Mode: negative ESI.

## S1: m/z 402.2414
strong (>30%): 402.2415 [C20H37NO5P- precursor] 78.9590 [O3P-]
medium (5-30%): 96.9695 [H2O4P-] 59.0138 [C2H3O2-]
-> A weak lead: FA 18:2 amide of ethanolamine phosphate, C20H38NO5P, [M-H]-. Confidence 0.54. CE 27.5.

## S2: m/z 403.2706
strong (>30%): 59.0138 [C2H3O2-]
-> C21H39O7-; most likely C21H40O7 as [M-H]-. No structure assigned. Confidence 0.77. CE 27.5.

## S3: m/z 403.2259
strong (>30%): 367.2480 [C21H35O5-] 349.2378 [C21H33O4-] 265.1811 [C16H25O3-] 59.0138 [C2H3O2-]
medium (5-30%): 373.7168 359.2614 257.0186 166.1811 157.9050
-> Tentative composition C21H36ClO5-. Confidence 0.88. CE 27.5.

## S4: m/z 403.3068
strong (>30%): 403.3068 [C22H43O6- precursor]
medium (5-30%): 401.2904 385.2966 [C22H41O5-] 199.1340 [C11H19O3-] 187.0976 [C9H15O4-]
weak (<5%): 383.2812 367.2859 [C22H39O4-] 349.2741 [C22H37O3-] 217.1442 [C11H21O4-] 195.1761 [C13H23O-] 195.0065 185.1547 [C11H21O2-] 183.1385 [C11H19O2-] 181.1239 [C11H17O2-] 157.0867 [C8H13O3-] 155.1440 [C10H19O-] 152.0858 143.1071 [C8H15O2-] 141.0927 [C8H13O2-] 113.0970 [C7H13O-] 111.0816 [C7H11O-] 59.0140 [C2H3O2-]
-> C22H43O6-; most likely C22H44O6 as [M-H]-. No structure assigned. Confidence 0.72. CE 27.5.
Candidates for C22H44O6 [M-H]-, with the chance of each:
- 3,5,10,14,15-pentahydroxy-12,16-dimethylicosan-2-one, CCCCC(C)C(O)C(O)CC(C)CC(O)CCCCC(O)CC(O)C(C)=O (0.05)
- 2,3-bis(2,3-dihydroxypropyl)-2-hexyldecanoic acid, CCCCCCCC(CC(O)CO)C(CCCCCC)(CC(O)CO)C(=O)O (0.04)
- cyclodocosane-1,1,2,2,3,3-hexol, OC1(O)CCCCCCCCCCCCCCCCCCCC(O)(O)C1(O)O (0.04)
- none of these (0.87)

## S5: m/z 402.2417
strong (>30%): 402.2416 [C20H37NO5P- precursor] 78.9591 [O3P-]
medium (5-30%): 96.9695 [H2O4P-]
-> A weak lead: FA 18:2 amide of ethanolamine phosphate, C20H38NO5P, [M-H]-. Confidence 0.54. CE 27.5.

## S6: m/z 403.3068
strong (>30%): 59.0138 [C2H3O2-]
weak (<5%): 366.8814 228.9577
-> Tentative composition C22H43O6-. Confidence 0.89. CE 27.5.

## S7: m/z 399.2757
strong (>30%): 281.2488 [C18H33O2-]
medium (5-30%): 399.2746 [C22H39O6- precursor]
-> C22H39O6-; most likely C22H40O6 as [M-H]-. No structure assigned. Confidence 0.86. CE 27.5.

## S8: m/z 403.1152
strong (>30%): 403.1148 [C19H19N2O8- precursor]
medium (5-30%): 385.1062 327.0990 [C17H15N2O5-] 309.0884 [C17H13N2O4-] 299.1038 [C16H15N2O4-] 294.0656 [C16H10N2O4-•] 283.1098 [C16H15N2O3-] 281.0933 [C16H13N2O3-] 271.0728 [C14H11N2O4-] 269.0934 [C15H13N2O3-] 268.0859 [C15H12N2O3-•] 255.0771 [C14H11N2O3-] 253.0988 [C15H13N2O2-] 243.1147 [C14H15N2O2-] 227.0824 [C13H11N2O2-] 204.0305 [C10H6NO4-] 197.1180 176.0351 [C9H6NO3-] 175.0276 [C9H5NO3-•] 59.0139 [C2H3O2-]
weak (<5%): 371.0882 [C18H15N2O7-] 360.7950 343.1394 341.1126 312.0759 [C16H12N2O5-•] 297.0523 [C15H9N2O5-] 284.0928 [C16H14NO4-] 255.1142 [C15H15N2O2-] 241.1084 240.1044 203.0225 197.0617 [C13H9O2-] 148.0408 [C8H6NO2-] 122.0606 [C7H8NO-] 113.0243 [C5H5O3-] 71.0140 [C3H3O2-]
-> C19H19N2O8-; most likely C19H20N2O8 as [M-H]-. No structure assigned. Confidence 0.86. CE 27.5.

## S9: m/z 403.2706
strong (>30%): 59.0138 [C2H3O2-]
medium (5-30%): 269.2137
-> Tentative composition C21H39O7-. Confidence 0.82. CE 27.5.

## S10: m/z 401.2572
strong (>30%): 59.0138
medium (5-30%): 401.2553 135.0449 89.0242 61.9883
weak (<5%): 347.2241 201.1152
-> Fragments with one fitting formula: 89.0242 C3H5O3-, 59.0138 C2H3O2-. Formula candidates: C20H38N2O4P-, score 0.10. CE 27.5.

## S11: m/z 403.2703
strong (>30%): 59.0138 [C2H3O2-]
-> C21H39O7-; most likely C21H40O7 as [M-H]-. No structure assigned. Confidence 0.79. CE 27.5.

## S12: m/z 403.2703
strong (>30%): 59.0138 [C2H3O2-]
medium (5-30%): 269.2109
-> Tentative composition C21H39O7-. Confidence 0.82. CE 27.5.

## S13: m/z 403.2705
strong (>30%): 59.0138 [C2H3O2-]
-> C21H39O7-; most likely C21H40O7 as [M-H]-. No structure assigned. Confidence 0.78. CE 27.5.

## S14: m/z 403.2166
strong (>30%): 403.2166 [C20H35O6S- precursor]
weak (<5%): 94.9808 [CH3O3S-] 79.9574
-> Tentative composition C20H35O6S-. Confidence 0.53. CE 27.5.
Candidates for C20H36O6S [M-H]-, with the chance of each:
- 2-[(Z)-octadec-9-enoyl]oxy-2-oxoethanesulfonic acid, CCCCCCCCC=CCCCCCCCC(=O)OC(=O)CS(=O)(=O)O (0.08)
- CCCCCCCCCCCCCCOC(O)c1ccc(CS(=O)(=O)O)o1 (0.05)
- CCCCCCCC(CCCCCC)OC(O)c1ccc(OS(C)(=O)=O)o1 (0.05)
- none of these (0.82)

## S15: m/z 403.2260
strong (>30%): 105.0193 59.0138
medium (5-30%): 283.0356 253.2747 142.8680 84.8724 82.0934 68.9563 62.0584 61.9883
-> Fragments with one fitting formula: 105.0193 C3H5O4-, 59.0138 C2H3O2-. CE 27.5.

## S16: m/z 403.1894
strong (>30%): 152.9958 [C3H6O5P-] 78.9590 [O3P-]
medium (5-30%): 403.1884 [C19H32O7P- precursor]
weak (<5%): 96.9695 [H2O4P-]
-> A weak lead: LPA 16:3, C19H33O7P, [M-H]-. Confidence 0.58. CE 27.5.

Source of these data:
Organism listed for the study: Coptis chinensis
Mass spectrometer: Q Exactive
Study: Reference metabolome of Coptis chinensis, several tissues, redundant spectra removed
